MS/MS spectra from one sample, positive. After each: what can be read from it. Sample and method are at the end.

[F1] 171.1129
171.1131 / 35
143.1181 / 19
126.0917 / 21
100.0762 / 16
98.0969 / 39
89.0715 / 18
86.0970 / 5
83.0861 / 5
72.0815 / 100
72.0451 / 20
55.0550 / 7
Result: C8H15N2O2+; most likely C8H14N2O2 as [M+H]+. No structure assigned. Class: Carboxylic acids and derivatives. (p = 0.89). Elutes at 0.7 min.
Structure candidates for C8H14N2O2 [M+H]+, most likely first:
  2-methyl-5-propan-2-yl-2,5-dihydropyrazine-3,6-diol, CC1N=C(O)C(C(C)C)N=C1O: 0.42
  3-methyl-6-propylpiperazine-2,5-dione, CCCC1NC(=O)C(C)NC1=O: 0.07
  2-(2-hydroxyethyl)-4-propyl-1,4-dihydroimidazol-5-one, CCCC1N=C(CCO)NC1=O: 0.03
  none of these: 0.48
Assigned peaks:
  m/z 55.0550 C4H7+
  m/z 72.0451 C3H6NO+ (C5H9NO lost)
  m/z 72.0815 C4H10N+ (C4H5NO2 lost)
  m/z 83.0861 C6H11+ (C2H4N2O2 lost)
  m/z 86.0970 C5H12N+ (C3H3NO2 lost)
  m/z 89.0715 C3H9N2O+ (C5H6O lost)
  m/z 98.0969 C6H12N+ (C2H3NO2 lost)
  m/z 100.0762 C5H10NO+ (C3H5NO lost)
  m/z 126.0917 C7H12NO+ (CH3NO lost)
  m/z 143.1181 C7H15N2O+ (CO lost)
  m/z 171.1131 C8H15N2O2+ (precursor)

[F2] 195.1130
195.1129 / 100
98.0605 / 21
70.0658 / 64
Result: [M+H]+ of C10H14N2O2; a weak lead is O=C1C2CCCN2C(=O)C2CCCN12 or something close to it. (p = 0.65). Elutes at 0.7 min.
Structure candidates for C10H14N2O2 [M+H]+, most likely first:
  O=C1C2CCCN2C(=O)C2CCCN12: 0.65
  none of these: 0.35
Assigned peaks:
  m/z 70.0658 C4H8N+
  m/z 98.0605 C5H8NO+ (C5H7NO lost)
  m/z 195.1129 C10H15N2O2+ (precursor)

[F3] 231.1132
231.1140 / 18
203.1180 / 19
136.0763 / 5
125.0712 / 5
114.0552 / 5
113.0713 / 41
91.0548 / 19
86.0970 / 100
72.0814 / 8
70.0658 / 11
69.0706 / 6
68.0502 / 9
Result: Ion formula probably C13H15N2O2+. Elutes at 0.7 min.

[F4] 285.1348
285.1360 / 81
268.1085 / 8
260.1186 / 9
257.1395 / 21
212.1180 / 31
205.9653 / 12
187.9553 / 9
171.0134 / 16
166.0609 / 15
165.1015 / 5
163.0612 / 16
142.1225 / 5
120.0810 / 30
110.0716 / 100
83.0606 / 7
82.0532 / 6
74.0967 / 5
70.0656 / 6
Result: [M+H]+ of C15H16N4O2; a weak lead is CYCLO(-HIS-PHE), O=C1NC(Cc2cnc[nH]2)C(=O)NC1Cc1ccccc1 or something close to it. (p = 0.68). Elutes at 0.7 min.
Structure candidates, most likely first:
  CYCLO(-HIS-PHE), O=C1NC(Cc2cnc[nH]2)C(=O)NC1Cc1ccccc1 as [M+H]+: 0.68
  Phe-his, NC(Cc1ccccc1)C(=O)NC(Cc1cnc[nH]1)C(=O)O as [M+H-H2O]+: 0.09
  none of these: 0.23
Assigned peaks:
  m/z 70.0656 C4H8N+
  m/z 83.0606 C4H7N2+
  m/z 110.0716 C5H8N3+
  m/z 120.0810 C8H10N+
  m/z 163.0612 C7H7N4O+
  m/z 166.0609 C7H8N3O2+
  m/z 212.1180 C13H14N3+ (C2H3NO2 lost)
  m/z 257.1395 C14H17N4O+ (CO lost)
  m/z 268.1085 C15H14N3O2+ (NH3 lost)
  m/z 285.1360 C15H17N4O2+ (precursor)

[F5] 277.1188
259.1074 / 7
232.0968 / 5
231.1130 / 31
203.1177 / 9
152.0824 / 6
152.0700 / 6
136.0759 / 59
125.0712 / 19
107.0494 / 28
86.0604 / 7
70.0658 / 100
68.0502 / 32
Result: C14H17N2O4+; most likely C14H16N2O4 as [M+H]+. No structure assigned. (p = 0.85). Elutes at 0.7 min.
Assigned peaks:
  m/z 68.0502 C4H6N+
  m/z 70.0658 C4H8N+
  m/z 86.0604 C4H8NO+
  m/z 107.0494 C7H7O+
  m/z 125.0712 C6H9N2O+
  m/z 136.0759 C8H10NO+
  m/z 152.0700 C8H10NO2+
  m/z 203.1177 C12H15N2O+ (C2H2O3 lost)
  m/z 231.1130 C13H15N2O2+ (CH2O2 lost)
  m/z 232.0968 C13H14NO3+ (CH3NO lost)
  m/z 259.1074 C14H15N2O3+ (H2O lost)

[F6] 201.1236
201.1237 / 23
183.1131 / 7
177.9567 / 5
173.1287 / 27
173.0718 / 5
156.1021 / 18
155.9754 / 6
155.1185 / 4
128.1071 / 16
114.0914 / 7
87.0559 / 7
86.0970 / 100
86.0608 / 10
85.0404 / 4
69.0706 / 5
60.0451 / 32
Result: C9H17N2O3+; most likely C9H16N2O3 as [M+H]+. No structure assigned. (p = 0.88). Elutes at 0.7 min.
Structure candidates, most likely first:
  CC(C)CC1N=C(O)C(CO)N=C1O as [M+H]+: 0.30
  Cyclo-(Ile-Ser), CCC(C)C1NC(=O)C(CO)NC1=O as [M+H]+: 0.14
  Serylleucine, CC(C)CC(NC(=O)C(N)CO)C(=O)O as [M+H-H2O]+: 0.05
  none of these: 0.51
Assigned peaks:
  m/z 60.0451 C2H6NO+
  m/z 69.0706 C5H9+
  m/z 85.0404 C3H5N2O+
  m/z 86.0608 C4H8NO+
  m/z 86.0970 C5H12N+
  m/z 87.0559 C3H7N2O+
  m/z 114.0914 C6H12NO+ (C3H5NO2 lost)
  m/z 128.1071 C7H14NO+ (C2H3NO2 lost)
  m/z 155.1185 C8H15N2O+ (CH2O2 lost)
  m/z 156.1021 C8H14NO2+ (CH3NO lost)
  m/z 173.1287 C8H17N2O2+ (CO lost)
  m/z 183.1131 C9H15N2O2+ (H2O lost)
  m/z 201.1237 C9H17N2O3+ (precursor)

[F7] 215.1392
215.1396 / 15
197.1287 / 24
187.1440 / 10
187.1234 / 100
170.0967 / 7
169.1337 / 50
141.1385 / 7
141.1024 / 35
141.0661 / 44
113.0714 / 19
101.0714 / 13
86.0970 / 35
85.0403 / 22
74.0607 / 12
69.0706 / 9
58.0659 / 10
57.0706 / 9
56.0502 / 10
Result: C10H19N2O3+; most likely C10H18N2O3 as [M+H]+. No structure assigned. (p = 0.97). Elutes at 0.8 min.
Structure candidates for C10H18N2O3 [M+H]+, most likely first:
  CC(C)CC1NC(=O)C(C(C)O)NC1=O: 0.16
  3-butan-2-yl-6-(1-hydroxyethyl)piperazine-2,5-dione, CCC(C)C1NC(=O)C(C(C)O)NC1=O (in silico): 0.10
  none of these: 0.74
Assigned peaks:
  m/z 56.0502 C3H6N+
  m/z 57.0706 C4H9+
  m/z 58.0659 C3H8N+
  m/z 69.0706 C5H9+
  m/z 74.0607 C3H8NO+
  m/z 85.0403 C3H5N2O+
  m/z 86.0970 C5H12N+
  m/z 101.0714 C4H9N2O+
  m/z 113.0714 C5H9N2O+
  m/z 141.0661 C6H9N2O2+ (C4H10O lost)
  m/z 141.1024 C7H13N2O+ (C3H6O2 lost)
  m/z 141.1385 C8H17N2+ (C2H2O3 lost)
  m/z 169.1337 C9H17N2O+ (CH2O2 lost)
  m/z 187.1440 C9H19N2O2+ (CO lost)
  m/z 197.1287 C10H17N2O2+ (H2O lost)
  m/z 215.1396 C10H19N2O3+ (precursor)

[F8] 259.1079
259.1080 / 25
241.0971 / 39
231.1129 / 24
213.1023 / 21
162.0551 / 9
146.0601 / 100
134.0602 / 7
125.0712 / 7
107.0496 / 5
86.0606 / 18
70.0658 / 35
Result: C14H15N2O3+; most likely C14H14N2O3 as [M+H]+. No structure assigned. (p = 0.81). Elutes at 0.8 min.
Structure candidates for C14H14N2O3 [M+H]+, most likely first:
  O=C1NC(=Cc2ccc(O)cc2)C(=O)N2CCCC12 (in silico): 0.13
  O=C1C(=Cc2ccccc2)NC(=O)C2(O)CCCN12: 0.03
  none of these: 0.84
Assigned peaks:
  m/z 70.0658 C4H8N+
  m/z 86.0606 C4H8NO+
  m/z 107.0496 C7H7O+
  m/z 125.0712 C6H9N2O+
  m/z 134.0602 C8H8NO+
  m/z 146.0601 C9H8NO+
  m/z 162.0551 C9H8NO2+ (C5H7NO lost)
  m/z 213.1023 C13H13N2O+ (CH2O2 lost)
  m/z 231.1129 C13H15N2O2+ (CO lost)
  m/z 241.0971 C14H13N2O2+ (H2O lost)
  m/z 259.1080 C14H15N2O3+ (precursor)

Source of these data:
Organism or sample type: Bacillus subtilis
Sample metadata: treatment: sulfadimethoxine
Title: ChemProp2-Xenobiotic Metabolism
Keywords: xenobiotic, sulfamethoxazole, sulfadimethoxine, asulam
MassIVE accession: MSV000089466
